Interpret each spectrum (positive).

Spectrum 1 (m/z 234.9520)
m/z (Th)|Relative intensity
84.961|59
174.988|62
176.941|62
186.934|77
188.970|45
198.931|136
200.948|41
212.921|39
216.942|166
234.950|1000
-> Reads as inorganic or metal-containing ion. A better scan would help confirm this. Elutes at 1.6 min.

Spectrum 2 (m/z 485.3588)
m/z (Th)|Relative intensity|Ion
102.092|800|C5H12NO+
103.095|80|
123.118|104|C9H15+
184.170|130|C11H22NO+
302.199|281|C15H28NO5+
303.196|44|
350.873|51|
368.886|227|
369.891|41|
386.903|34|
410.842|82|
424.298|34|
428.853|258|
446.863|311|
447.865|52|
464.873|64|
485.361|1000|C26H49N2O6+ precursor
-> C26H49N2O6+; most likely C26H48N2O6 as [M+H]+. No structure assigned. Elutes at 1.6 min.
Chance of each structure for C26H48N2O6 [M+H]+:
- CC1(C)CC(OC(=O)CCC(=O)OC2CC(C)(C)N(CCO)C(C)(C)C2)CC(C)(C)N1CCO (45%)
- CC(O)N1C(C)(C)CC(OC(=O)CCC(=O)OC2CC(C)(C)N(C(C)O)C(C)(C)C2)CC1(C)C (9%)
- CCON1C(C)(C)CC(OC(=O)CCC(=O)OC2CC(C)(C)N(OCC)C(C)(C)C2)CC1(C)C (5%)
- CC(C)C1CC(OC(=O)CCC(=O)OC2CC(C(C)C)N(O)C(C(C)C)C2)CC(C(C)C)N1O (4%)
- CC1(C)CC(C(CC(=O)O)(C(=O)O)C2CC(C)(C)N(CCO)C(C)(C)C2)CC(C)(C)N1CCO (4%)
- other (33%)

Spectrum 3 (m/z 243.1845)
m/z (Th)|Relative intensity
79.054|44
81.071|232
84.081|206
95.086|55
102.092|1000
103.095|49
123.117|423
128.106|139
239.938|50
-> Low-mass fragments fit 123.117 C9H15+, 95.086 C7H11+, 84.081 C5H10N+, 81.071 C6H9+. Possible markers: 84.081 (lysine or pipecolate immonium). Elutes at 1.5 min.

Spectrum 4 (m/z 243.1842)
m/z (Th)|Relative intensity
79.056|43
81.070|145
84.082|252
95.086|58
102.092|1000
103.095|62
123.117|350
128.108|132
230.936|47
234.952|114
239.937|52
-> Low-mass fragments fit 95.086 C7H11+, 84.082 C5H10N+. Possible markers: 84.082 (lysine or pipecolate immonium). Elutes at 1.3 min.

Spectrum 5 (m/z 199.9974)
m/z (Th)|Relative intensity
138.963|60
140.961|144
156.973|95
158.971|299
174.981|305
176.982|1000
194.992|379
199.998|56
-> Reads as inorganic or metal-containing ion. Elutes at 1.6 min.

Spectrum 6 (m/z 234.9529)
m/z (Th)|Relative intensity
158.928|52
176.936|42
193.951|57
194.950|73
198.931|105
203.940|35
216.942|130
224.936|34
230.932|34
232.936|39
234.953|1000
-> Reads as inorganic or metal-containing ion. Elutes at 1.7 min.

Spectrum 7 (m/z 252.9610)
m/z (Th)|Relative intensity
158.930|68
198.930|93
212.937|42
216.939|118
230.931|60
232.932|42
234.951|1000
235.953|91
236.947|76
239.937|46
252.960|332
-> Reads as inorganic or metal-containing ion. Elutes at 1.3 min.

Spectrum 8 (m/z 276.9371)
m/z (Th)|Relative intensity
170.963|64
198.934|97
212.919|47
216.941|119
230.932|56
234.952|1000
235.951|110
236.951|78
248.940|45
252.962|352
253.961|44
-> Reads as inorganic or metal-containing ion. Elutes at 1.3 min.

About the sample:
Sample origin: Mus musculus
MS platform: impact
Preparation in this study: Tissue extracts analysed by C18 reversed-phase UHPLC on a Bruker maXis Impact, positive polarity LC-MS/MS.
Treatment: Trichomonas colonization
Material: uterus
Method: C18 RP-UHPLC positive maXis Impact
